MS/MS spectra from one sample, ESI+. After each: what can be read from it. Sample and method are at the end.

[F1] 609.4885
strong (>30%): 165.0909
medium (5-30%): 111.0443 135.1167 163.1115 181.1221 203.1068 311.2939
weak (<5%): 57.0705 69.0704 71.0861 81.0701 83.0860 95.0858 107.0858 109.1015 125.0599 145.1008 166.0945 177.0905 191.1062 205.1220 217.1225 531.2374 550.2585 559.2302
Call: Fragments with one fitting formula: 135.1167 C10H15+, 111.0443 C6H7O2+. No formula scored well. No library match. Observed at 10.1 min.

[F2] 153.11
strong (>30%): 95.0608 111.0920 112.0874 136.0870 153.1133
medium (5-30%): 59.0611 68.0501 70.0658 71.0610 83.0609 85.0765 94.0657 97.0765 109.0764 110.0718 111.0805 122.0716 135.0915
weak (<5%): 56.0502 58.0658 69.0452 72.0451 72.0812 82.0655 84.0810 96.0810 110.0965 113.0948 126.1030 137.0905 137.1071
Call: Fragments with one fitting formula: 85.0765 C4H9N2+, 71.0610 C3H7N2+, 70.0658 C4H8N+. No formula scored well. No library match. Observed at 10.1 min.

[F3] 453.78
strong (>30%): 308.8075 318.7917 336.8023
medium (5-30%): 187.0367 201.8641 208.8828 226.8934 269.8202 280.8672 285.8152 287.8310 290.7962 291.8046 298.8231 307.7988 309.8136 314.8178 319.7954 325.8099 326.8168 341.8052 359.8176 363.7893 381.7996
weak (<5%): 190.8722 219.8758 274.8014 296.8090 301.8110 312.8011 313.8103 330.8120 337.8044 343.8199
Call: Likely inorganic or metal-containing ion. Observed at 10.1 min.

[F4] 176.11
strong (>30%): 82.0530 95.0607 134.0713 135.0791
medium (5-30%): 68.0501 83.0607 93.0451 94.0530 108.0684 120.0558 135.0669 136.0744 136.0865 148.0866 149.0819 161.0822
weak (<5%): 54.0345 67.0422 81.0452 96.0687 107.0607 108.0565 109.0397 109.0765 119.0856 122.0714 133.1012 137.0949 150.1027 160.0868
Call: No formula scored well. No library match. Observed at 10.1 min.

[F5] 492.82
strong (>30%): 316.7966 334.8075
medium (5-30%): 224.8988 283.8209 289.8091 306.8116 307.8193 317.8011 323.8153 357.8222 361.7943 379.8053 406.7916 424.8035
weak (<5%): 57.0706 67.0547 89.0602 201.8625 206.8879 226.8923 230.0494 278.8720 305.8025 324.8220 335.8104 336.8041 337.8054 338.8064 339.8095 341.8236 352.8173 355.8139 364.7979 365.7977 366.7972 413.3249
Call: Likely inorganic or metal-containing ion. Observed at 10.2 min.

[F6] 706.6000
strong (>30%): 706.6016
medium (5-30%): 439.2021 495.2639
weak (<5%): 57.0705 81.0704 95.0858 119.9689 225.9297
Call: Fragments with one fitting formula: 95.0858 C7H11+, 81.0704 C6H9+, 57.0705 C4H9+. No formula scored well. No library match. Observed at 10.2 min.

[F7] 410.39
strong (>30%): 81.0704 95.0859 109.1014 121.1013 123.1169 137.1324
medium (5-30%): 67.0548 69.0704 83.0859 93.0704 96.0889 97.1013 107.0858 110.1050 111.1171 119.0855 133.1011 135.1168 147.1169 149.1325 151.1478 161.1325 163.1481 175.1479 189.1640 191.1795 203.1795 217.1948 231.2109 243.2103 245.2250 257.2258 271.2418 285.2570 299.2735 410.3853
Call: Fragments with one fitting formula: 163.1481 C12H19+, 161.1325 C12H17+, 149.1325 C11H17+, 147.1169 C11H15+, 137.1324 C10H17+, 135.1168 C10H15+, 133.1011 C10H13+, 123.1169 C9H15+, 119.0855 C9H11+, 111.1171 C8H15+, 109.1014 C8H13+, 107.0858 C8H11+, 97.1013 C7H13+, 95.0859 C7H11+, 93.0704 C7H9+, 83.0859 C6H11+, 81.0704 C6H9+, 69.0704 C5H9+, 67.0548 C5H7+. No formula scored well. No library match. Observed at 10.2 min.

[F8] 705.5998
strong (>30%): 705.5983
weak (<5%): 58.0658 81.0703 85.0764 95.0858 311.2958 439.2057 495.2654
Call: Fragments with one fitting formula: 95.0858 C7H11+, 85.0764 C4H9N2+, 81.0703 C6H9+, 58.0658 C3H8N+. No formula scored well. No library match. Observed at 10.2 min.

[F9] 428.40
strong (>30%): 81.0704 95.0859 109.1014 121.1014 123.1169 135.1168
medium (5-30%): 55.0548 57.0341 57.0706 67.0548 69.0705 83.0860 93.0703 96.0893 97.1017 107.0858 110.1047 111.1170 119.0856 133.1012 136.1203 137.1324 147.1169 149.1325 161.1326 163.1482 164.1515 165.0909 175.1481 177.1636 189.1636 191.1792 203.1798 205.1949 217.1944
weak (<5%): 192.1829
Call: Fragments with one fitting formula: 163.1482 C12H19+, 161.1326 C12H17+, 149.1325 C11H17+, 147.1169 C11H15+, 137.1324 C10H17+, 135.1168 C10H15+, 133.1012 C10H13+, 123.1169 C9H15+, 119.0856 C9H11+, 111.1170 C8H15+, 109.1014 C8H13+, 107.0858 C8H11+, 97.1017 C7H13+, 95.0859 C7H11+, 93.0703 C7H9+, 83.0860 C6H11+, 81.0704 C6H9+, 69.0705 C5H9+, 67.0548 C5H7+, 57.0341 C3H5O+, 55.0548 C4H7+. No formula scored well. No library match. Observed at 10.2 min.

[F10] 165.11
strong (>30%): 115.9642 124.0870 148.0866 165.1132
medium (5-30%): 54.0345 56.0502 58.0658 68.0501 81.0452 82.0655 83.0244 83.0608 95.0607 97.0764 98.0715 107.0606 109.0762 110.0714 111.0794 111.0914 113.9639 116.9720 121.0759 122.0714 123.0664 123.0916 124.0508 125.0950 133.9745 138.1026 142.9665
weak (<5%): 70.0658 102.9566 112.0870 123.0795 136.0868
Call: Fragments with one fitting formula: 111.0914 C6H11N2+, 98.0715 C4H8N3+, 97.0764 C5H9N2+, 83.0608 C4H7N2+, 82.0655 C5H8N+, 68.0501 C4H6N+, 54.0345 C3H4N+. No formula scored well. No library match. Observed at 10.2 min.

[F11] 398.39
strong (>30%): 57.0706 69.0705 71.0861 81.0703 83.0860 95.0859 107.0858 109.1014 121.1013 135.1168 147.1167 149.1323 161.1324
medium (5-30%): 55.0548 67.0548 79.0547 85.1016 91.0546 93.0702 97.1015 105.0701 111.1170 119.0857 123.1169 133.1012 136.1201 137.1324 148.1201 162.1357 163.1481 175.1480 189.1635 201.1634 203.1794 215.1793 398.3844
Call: Fragments with one fitting formula: 163.1481 C12H19+, 161.1324 C12H17+, 149.1323 C11H17+, 147.1167 C11H15+, 137.1324 C10H17+, 135.1168 C10H15+, 133.1012 C10H13+, 123.1169 C9H15+, 119.0857 C9H11+, 111.1170 C8H15+, 109.1014 C8H13+, 107.0858 C8H11+, 105.0701 C8H9+, 97.1015 C7H13+, 95.0859 C7H11+, 93.0702 C7H9+, 91.0546 C7H7+, 85.1016 C6H13+, 83.0860 C6H11+, 81.0703 C6H9+, 79.0547 C6H7+, 71.0861 C5H11+, 69.0705 C5H9+, 67.0548 C5H7+, 55.0548 C4H7+. No formula scored well. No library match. Observed at 10.3 min.

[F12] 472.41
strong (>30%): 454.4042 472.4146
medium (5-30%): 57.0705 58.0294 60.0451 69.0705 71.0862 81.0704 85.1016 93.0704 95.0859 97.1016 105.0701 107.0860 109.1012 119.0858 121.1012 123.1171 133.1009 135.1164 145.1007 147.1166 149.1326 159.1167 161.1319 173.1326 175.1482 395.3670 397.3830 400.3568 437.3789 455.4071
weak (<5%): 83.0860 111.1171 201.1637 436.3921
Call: Fragments with one fitting formula: 173.1326 C13H17+, 159.1167 C12H15+, 149.1326 C11H17+, 147.1166 C11H15+, 133.1009 C10H13+, 123.1171 C9H15+, 119.0858 C9H11+, 109.1012 C8H13+, 107.0860 C8H11+, 105.0701 C8H9+, 97.1016 C7H13+, 95.0859 C7H11+, 93.0704 C7H9+, 85.1016 C6H13+, 81.0704 C6H9+, 71.0862 C5H11+, 69.0705 C5H9+, 60.0451 C2H6NO+, 57.0705 C4H9+. No formula scored well. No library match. Observed at 10.3 min.

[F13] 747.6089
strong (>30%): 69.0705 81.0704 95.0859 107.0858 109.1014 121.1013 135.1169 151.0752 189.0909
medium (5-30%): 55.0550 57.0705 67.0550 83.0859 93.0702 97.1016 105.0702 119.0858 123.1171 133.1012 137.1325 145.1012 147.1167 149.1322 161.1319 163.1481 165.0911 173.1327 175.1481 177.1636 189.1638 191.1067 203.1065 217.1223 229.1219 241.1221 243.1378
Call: Fragments with one fitting formula: 173.1327 C13H17+, 163.1481 C12H19+, 149.1322 C11H17+, 147.1167 C11H15+, 145.1012 C11H13+, 137.1325 C10H17+, 135.1169 C10H15+, 133.1012 C10H13+, 123.1171 C9H15+, 119.0858 C9H11+, 109.1014 C8H13+, 107.0858 C8H11+, 105.0702 C8H9+, 97.1016 C7H13+, 95.0859 C7H11+, 93.0702 C7H9+, 83.0859 C6H11+, 81.0704 C6H9+, 69.0705 C5H9+, 57.0705 C4H9+. No formula scored well. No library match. Observed at 10.3 min.

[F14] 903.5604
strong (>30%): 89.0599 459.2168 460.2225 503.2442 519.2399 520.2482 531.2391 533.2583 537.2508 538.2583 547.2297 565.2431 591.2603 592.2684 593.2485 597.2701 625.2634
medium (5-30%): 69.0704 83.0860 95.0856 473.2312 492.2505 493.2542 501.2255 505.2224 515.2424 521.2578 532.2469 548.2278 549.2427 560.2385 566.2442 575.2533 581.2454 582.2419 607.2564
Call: Fragments with one fitting formula: 95.0856 C7H11+, 89.0599 C4H9O2+, 83.0860 C6H11+, 69.0704 C5H9+. No formula scored well. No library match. Observed at 10.3 min.

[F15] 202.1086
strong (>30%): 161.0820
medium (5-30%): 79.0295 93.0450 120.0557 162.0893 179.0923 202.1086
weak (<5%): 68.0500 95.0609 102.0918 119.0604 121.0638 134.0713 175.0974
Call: Fragments with one fitting formula: 120.0557 C6H6N3+, 93.0450 C5H5N2+, 79.0295 C4H3N2+. No formula scored well. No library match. Observed at 10.3 min.

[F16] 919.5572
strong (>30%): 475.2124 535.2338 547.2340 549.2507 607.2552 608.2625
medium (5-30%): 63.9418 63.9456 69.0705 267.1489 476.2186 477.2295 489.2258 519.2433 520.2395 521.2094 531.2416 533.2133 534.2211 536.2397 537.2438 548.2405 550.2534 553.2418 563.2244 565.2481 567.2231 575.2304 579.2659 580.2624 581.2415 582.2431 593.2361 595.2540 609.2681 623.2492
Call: Fragments with one fitting formula: 69.0705 C5H9+. No formula scored well. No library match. Observed at 10.4 min.

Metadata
Source: Euphorbiaceae
MS platform: Q-Exactive Plus
Preparation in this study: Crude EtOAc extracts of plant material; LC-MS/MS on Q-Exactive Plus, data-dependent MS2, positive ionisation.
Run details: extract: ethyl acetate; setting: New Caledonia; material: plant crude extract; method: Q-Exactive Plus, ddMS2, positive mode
Project: New Caledonian Euphorbiaceae part2
